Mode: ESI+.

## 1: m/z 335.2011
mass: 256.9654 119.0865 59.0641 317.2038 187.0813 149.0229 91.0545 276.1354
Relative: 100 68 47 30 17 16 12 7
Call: Low-mass fragments fit 119.0865 C9H11+, 91.0545 C7H7+. It comes off at 1.0 min.

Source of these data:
Source: Mus musculus
Genotype: db/m
Material: plasma
Health: control
Enos background: +/+
Study: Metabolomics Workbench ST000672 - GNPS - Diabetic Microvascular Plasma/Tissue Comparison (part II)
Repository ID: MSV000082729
